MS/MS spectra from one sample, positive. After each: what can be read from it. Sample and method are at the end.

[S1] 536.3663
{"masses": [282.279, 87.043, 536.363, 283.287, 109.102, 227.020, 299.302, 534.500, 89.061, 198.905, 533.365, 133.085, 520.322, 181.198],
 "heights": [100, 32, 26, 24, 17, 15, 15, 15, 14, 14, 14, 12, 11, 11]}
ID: Low-mass fragments fit 109.102 C8H13+, 89.061 C4H9O2+, 87.043 C4H7O2+. Formula: undetermined. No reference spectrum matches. Retention 9.2 min.

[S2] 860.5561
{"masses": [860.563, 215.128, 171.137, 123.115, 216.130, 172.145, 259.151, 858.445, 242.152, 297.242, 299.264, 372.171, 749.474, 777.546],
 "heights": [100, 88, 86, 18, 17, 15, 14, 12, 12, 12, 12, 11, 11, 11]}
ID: Formula: undetermined. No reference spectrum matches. Retention 5.9 min.

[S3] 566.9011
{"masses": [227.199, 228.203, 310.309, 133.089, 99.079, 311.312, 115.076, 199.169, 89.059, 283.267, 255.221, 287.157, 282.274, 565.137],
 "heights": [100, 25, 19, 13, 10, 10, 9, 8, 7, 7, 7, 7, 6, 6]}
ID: Low-mass fragments fit 115.076 C6H11O2+, 89.059 C4H9O2+. Formula: undetermined. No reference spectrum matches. Retention 8.6 min.

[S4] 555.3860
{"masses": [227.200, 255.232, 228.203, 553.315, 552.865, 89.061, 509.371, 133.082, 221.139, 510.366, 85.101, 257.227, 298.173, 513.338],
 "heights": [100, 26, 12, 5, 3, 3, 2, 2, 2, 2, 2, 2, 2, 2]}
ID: Formula: undetermined. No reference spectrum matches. Retention 6.8 min.

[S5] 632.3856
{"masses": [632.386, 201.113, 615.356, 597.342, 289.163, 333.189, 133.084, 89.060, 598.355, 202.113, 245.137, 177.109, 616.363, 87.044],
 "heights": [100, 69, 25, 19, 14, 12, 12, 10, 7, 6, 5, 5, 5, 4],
 "annotation": ["C28H58NO14+ precursor", "C10H17O4+", "C28H55O14+ (loss of NH3)", "", "C14H25O6+", "C16H29O7+", "", "C4H9O2+", "", "", "C12H21O5+", "", "", "C4H7O2+"]}
ID: C28H58NO14+; most likely C28H54O14 as [M+NH4]+. No structure assigned. This scan alone may not settle the call. Retention 3.8 min.
Possible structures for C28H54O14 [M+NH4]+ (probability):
O=C(CCCCCCC(=O)OCCOCCOCCOCCOCCO)OCCOCCOCCOCCOCCO (in silico), p=0.12
O=C(O)CCCCCCC(=O)OCCOCCOCCOCCOCCOCCOCCOCCOCCOCCO (in silico), p=0.05
not listed, p=0.83

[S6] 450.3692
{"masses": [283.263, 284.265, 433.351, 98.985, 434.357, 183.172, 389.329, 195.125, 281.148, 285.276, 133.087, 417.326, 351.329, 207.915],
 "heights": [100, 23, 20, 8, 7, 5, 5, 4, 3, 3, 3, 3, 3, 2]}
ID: Ranked ion formulas (unconfirmed): C26H48N3O3+ (score 0.08, explains 52%). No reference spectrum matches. Retention 7.7 min.

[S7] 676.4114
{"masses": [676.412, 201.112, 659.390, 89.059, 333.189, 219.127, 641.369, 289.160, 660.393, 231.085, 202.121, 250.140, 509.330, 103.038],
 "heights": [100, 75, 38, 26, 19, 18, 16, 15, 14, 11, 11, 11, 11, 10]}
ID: Low-mass fragments fit 103.038 C4H7O3+, 89.059 C4H9O2+. Formula: undetermined. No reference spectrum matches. Retention 3.8 min.

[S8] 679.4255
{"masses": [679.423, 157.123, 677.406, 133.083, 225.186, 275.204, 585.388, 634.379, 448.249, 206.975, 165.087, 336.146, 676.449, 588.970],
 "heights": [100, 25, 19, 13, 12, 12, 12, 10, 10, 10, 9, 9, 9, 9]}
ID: Low-mass fragments fit 157.123 C9H17O2+. Formula: undetermined. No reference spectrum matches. Retention 4.8 min.

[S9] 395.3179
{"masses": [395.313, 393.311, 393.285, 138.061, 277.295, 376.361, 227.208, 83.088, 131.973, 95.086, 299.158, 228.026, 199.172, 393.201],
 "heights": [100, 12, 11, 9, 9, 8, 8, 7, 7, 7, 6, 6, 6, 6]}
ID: Best ion formula, uncertain: C24H43O4+. This scan alone may not settle the call. Retention 8.3 min.

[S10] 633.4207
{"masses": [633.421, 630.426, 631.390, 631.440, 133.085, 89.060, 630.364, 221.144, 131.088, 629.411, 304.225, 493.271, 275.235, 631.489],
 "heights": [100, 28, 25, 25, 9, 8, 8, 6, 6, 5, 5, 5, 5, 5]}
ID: Low-mass fragments fit 89.060 C4H9O2+. Formula: undetermined. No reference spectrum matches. Retention 6.6 min.

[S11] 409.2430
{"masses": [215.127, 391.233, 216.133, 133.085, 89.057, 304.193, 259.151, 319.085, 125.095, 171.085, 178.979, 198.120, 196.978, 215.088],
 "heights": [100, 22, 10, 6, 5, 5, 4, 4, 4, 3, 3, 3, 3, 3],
 "annotation": ["C11H19O4+ (loss of C8H18O5)", "C19H35O8+ (loss of H2O)", "", "", "", "", "", "", "", "", "", "", "", ""]}
ID: C19H37O9+; most likely C19H36O9 as [M+H]+. No structure assigned. This scan alone may not settle the call. Retention 3.8 min.
Possible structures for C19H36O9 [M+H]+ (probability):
O=C(O)CCCCCCCC(=O)OCCOCCOCCOCCOCCO (in silico), p=0.16
not listed, p=0.84

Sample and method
Source: Homo sapiens
MS platform: maXis
Study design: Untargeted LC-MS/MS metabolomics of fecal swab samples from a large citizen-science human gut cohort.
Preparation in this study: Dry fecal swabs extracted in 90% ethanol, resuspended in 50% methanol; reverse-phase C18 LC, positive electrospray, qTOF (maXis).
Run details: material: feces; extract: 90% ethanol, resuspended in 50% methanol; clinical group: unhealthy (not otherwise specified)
Data set: AmericanGut3K dataset
